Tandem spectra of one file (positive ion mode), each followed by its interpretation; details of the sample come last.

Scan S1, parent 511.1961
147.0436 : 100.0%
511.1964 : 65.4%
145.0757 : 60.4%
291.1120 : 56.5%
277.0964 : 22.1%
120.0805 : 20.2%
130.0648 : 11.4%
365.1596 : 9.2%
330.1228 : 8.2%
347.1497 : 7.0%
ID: Ion C29H27N4O5+, likely [M+H]+ of C29H26N4O5; structure open. (p = 0.89). tR 4.1 min.
Annotated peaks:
511.1964: C29H27N4O5+ (precursor)
365.1596: C20H21N4O3+
347.1497: C20H19N4O2+
330.1228: C20H16N3O2+
291.1120: C18H15N2O2+
277.0964: C17H13N2O2+
147.0436: C9H7O2+
145.0757: C9H9N2+
130.0648: C9H8N+
120.0805: C8H10N+

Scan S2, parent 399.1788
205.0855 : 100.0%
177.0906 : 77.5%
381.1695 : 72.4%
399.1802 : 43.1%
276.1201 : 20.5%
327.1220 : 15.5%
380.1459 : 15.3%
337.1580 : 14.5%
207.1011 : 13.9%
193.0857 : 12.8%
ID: Ion C23H27O6+, likely [M+H]+ of C23H26O6; structure open. (p = 0.71). tR 4.1 min.
Annotated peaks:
399.1802: C23H27O6+ (precursor)
381.1695: C23H25O5+ (loss of H2O)
327.1220: C19H19O5+ (loss of C4H8O)
207.1011: C12H15O3+
205.0855: C12H13O3+
193.0857: C11H13O3+
177.0906: C11H13O2+

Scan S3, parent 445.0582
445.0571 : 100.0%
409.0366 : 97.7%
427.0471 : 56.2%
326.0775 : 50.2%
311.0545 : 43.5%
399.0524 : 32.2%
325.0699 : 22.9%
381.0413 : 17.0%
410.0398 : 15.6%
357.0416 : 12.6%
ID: Ion C21H17O9S+, likely [M+H]+ of C21H16O9S; structure open. (p = 0.82). tR 4.1 min.
Annotated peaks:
445.0571: C21H17O9S+ (precursor)
427.0471: C21H15O8S+ (loss of H2O)
409.0366: C21H13O7S+ (loss of 2 H2O)
399.0524: C20H15O7S+ (loss of CH2O2)
381.0413: C20H13O6S+ (loss of CH2O2 + H2O)
357.0416: C18H13O6S+ (loss of C3H4O3)
326.0775: C18H14O6+•
325.0699: C18H13O6+
311.0545: C17H11O6+

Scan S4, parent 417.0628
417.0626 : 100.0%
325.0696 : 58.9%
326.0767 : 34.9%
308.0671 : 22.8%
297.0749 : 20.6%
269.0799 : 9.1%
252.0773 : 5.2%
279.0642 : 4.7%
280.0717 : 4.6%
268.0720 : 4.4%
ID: Likely metal adduct ion. (p = 0.55). tR 4.1 min.

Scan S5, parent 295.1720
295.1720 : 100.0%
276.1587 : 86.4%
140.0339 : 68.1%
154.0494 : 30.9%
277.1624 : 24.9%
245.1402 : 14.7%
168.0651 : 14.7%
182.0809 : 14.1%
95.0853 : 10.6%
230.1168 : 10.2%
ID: Low-mass fragments fit 95.0853 C7H11+. Formula: undetermined. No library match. tR 4.2 min.

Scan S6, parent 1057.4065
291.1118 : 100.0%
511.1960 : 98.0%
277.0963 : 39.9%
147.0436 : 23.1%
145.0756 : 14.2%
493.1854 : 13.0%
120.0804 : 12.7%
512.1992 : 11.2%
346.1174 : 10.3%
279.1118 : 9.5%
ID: Tentative composition C58H57N8O12+. Another ion of the same compound would help confirm this. (p = 0.83). tR 4.2 min.
Annotated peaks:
346.1174: C20H16N3O3+
291.1118: C18H15N2O2+
279.1118: C17H15N2O2+
277.0963: C17H13N2O2+
147.0436: C9H7O2+
145.0756: C9H9N2+
120.0804: C8H10N+

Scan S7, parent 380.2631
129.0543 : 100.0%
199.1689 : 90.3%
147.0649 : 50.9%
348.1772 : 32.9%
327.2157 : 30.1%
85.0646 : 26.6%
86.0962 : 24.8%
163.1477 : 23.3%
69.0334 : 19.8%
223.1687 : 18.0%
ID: Tentative composition C18H38NO7+. Another ion of the same compound would help confirm this. (p = 0.63). tR 4.2 min.
Annotated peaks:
327.2157: C18H31O5+ (loss of 2 H2O + NH3)
199.1689: C12H23O2+
163.1477: C12H19+
147.0649: C6H11O4+
129.0543: C6H9O3+
86.0962: C5H12N+
85.0646: C5H9O+
69.0334: C4H5O+

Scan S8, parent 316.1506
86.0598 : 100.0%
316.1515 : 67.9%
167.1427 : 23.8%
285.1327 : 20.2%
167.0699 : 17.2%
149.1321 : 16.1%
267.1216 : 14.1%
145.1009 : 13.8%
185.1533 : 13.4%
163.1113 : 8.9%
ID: Low-mass fragments fit 167.1427 C11H19O+, 163.1113 C11H15O+, 149.1321 C11H17+, 145.1009 C11H13+, 86.0598 C4H8NO+. Formula: undetermined. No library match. tR 4.2 min.

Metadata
Study organism: Alternaria
Acquired on: Q Exactive
Study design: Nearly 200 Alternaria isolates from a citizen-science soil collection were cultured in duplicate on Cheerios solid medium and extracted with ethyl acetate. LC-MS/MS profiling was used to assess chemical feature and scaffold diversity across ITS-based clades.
Material: fungal culture extract
Method: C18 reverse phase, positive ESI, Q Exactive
Extract: ethyl acetate
Time: 3 weeks
Project: Chemical and Genetic Fungal Diversity
